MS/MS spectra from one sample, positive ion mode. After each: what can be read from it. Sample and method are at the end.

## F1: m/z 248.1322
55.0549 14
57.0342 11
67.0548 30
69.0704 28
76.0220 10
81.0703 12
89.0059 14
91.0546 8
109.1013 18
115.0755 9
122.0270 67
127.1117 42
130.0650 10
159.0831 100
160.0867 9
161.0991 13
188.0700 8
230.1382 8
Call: Likely formula C11H21NO3S ([M+H]+, ion C11H22NO3S+). Class: Carboxylic acids and derivatives. Estimated probability 0.95. Eluted at 143 s.
Possible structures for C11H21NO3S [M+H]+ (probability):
- CCCCCC(=O)CCSCC(N)C(=O)O (in silico) 0.16
- other 0.84

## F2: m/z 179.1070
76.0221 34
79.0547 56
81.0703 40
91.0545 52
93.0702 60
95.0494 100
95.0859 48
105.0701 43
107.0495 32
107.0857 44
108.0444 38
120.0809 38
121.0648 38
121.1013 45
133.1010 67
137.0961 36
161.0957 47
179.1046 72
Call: Precursor loses C2H2O to 137.0961, CH2O2 to 133.1010. Small ions: 133.1010 C10H13+, 95.0494 C6H7O+, 93.0702 C7H9+. Eluted at 147 s.

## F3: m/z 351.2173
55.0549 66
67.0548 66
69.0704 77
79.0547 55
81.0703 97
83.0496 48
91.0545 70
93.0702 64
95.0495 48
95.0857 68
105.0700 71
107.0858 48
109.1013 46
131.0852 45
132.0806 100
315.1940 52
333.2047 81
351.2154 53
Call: Small ions: 132.0806 C9H10N+, 81.0703 C6H9+, 69.0704 C5H9+. Eluted at 146 s.

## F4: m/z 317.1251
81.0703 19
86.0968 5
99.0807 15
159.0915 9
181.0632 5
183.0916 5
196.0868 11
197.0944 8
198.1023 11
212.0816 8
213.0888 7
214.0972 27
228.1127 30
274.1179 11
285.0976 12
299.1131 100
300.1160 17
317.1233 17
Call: Tentative composition C15H17N4O4+. A better scan would help confirm this. Estimated probability 0.76. Eluted at 141 s.

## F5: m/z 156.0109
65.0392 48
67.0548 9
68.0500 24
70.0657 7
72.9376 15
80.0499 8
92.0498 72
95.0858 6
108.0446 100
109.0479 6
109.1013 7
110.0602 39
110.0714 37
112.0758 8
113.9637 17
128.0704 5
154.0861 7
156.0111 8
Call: Precursor loses C3H6 to 113.9637. Likely Sulfanilic acid, Nc1ccc(S(=O)(=O)O)cc1 (C6H7NO3S, [M+H-H2O]+). Estimated probability 0.78. Eluted at 144 s.
Possible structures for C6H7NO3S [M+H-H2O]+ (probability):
- Sulfanilic acid, Nc1ccc(S(=O)(=O)O)cc1 0.78
- 6-iminocyclohexa-1,4-diene-1-sulfonic acid, N=C1C=CCC=C1S(=O)(=O)O 0.07
- 1H-azepine-3-sulfonic acid, O=S(=O)(O)C1=CNC=CC=C1 0.04
- other 0.11

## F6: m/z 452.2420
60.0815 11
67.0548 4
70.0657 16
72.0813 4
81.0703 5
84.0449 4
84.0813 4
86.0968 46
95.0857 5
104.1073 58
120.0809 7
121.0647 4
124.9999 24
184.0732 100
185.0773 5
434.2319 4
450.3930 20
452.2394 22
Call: Likely formula C20H38NO8P ([M+H]+, ion C20H39NO8P+). Estimated probability 0.82. Eluted at 146 s.

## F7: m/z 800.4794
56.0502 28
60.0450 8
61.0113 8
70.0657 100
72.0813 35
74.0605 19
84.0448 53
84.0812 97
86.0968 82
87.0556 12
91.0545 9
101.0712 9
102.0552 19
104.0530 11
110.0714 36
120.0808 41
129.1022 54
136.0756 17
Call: Small ions: 86.0968 C5H12N+, 84.0812 C5H10N+, 70.0657 C4H8N+. Possible markers: 86.0968 (leucine or isoleucine immonium), 84.0812 (lysine or pipecolate immonium), 70.0657 (proline immonium). Eluted at 145 s.

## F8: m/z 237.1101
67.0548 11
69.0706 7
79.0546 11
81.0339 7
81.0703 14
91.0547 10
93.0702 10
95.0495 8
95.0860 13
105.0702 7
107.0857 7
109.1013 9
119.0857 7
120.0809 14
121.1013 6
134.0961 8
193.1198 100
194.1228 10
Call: Precursor loses CO2 to 193.1198. Small ions: 120.0809 C8H10N+, 95.0860 C7H11+, 81.0703 C6H9+. Eluted at 146 s.

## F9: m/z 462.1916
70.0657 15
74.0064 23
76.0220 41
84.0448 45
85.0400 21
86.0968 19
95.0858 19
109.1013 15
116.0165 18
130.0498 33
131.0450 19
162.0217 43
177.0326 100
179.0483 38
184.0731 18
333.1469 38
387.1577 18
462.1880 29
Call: Likely formula C19H31N3O8S ([M+H]+, ion C19H32N3O8S+). Class: Carboxylic acids and derivatives. Estimated probability 0.86. Eluted at 144 s.
Possible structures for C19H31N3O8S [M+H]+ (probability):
- CCCCCC1OC(=O)CC1SCC(NC(=O)CCC(N)C(=O)O)C(=O)NCC(=O)O (in silico) 0.08
- CCCCC=CC(CC(=O)O)SCC(NC(=O)CCC(N)C(=O)O)C(=O)NCC(=O)O (in silico) 0.03
- other 0.89

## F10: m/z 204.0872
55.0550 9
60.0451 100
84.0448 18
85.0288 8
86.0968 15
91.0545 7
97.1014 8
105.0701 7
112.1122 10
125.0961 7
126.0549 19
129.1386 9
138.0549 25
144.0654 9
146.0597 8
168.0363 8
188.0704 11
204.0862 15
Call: Tentative composition C8H14NO5+. Estimated probability 0.85. Eluted at 145 s.

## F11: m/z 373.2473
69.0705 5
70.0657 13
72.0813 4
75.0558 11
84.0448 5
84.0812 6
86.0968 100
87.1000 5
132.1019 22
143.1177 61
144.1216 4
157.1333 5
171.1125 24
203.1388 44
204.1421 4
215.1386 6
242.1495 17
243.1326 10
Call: Tentative composition C17H33N4O5+. Estimated probability 0.59. Eluted at 139 s.

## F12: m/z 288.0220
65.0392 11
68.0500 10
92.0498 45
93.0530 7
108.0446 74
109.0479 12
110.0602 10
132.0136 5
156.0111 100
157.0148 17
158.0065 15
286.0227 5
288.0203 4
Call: Small ions: 68.0500 C4H6N+, 65.0392 C5H5+. Eluted at 143 s.

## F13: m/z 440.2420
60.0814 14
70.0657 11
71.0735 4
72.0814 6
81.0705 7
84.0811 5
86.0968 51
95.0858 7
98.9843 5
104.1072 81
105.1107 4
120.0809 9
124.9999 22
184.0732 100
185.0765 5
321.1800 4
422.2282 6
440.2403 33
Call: Tentatively the lipid PC 11:0 (C19H38NO8P, [M+H]+). Estimated probability 0.93. Eluted at 146 s.

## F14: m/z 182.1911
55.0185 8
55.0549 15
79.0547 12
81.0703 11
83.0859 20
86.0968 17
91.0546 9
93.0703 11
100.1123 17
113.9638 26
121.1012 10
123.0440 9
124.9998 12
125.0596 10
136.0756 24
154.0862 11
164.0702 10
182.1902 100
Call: Tentative composition C12H24N+. Eluted at 142 s.

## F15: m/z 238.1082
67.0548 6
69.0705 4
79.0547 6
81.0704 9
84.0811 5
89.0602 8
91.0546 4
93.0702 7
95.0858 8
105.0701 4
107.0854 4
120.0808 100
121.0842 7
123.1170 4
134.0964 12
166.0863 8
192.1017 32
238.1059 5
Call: Likely formula C12H15NO4 ([M+H]+, ion C12H16NO4+). Class: Carboxylic acids and derivatives. A better scan would help confirm this. Estimated probability 0.89. Eluted at 143 s.
Possible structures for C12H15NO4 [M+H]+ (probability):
- N-lactoyl-phenylalanine, CC(O)C(=O)NC(Cc1ccccc1)C(=O)O 0.24
- other 0.76

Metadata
Species: Mus musculus
Instrument: Q Exactive Plus
Study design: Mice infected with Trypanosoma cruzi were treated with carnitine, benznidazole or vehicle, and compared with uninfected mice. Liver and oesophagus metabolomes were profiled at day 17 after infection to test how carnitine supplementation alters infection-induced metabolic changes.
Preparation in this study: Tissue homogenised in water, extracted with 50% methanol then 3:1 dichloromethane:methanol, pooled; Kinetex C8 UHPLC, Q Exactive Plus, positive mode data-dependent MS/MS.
Material: liver
Treatment: infected, carnitine
Method: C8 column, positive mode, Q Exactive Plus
Health: acute Chagas disease
Time: 17 days after infection
Strain: C3H/HeJ
Title: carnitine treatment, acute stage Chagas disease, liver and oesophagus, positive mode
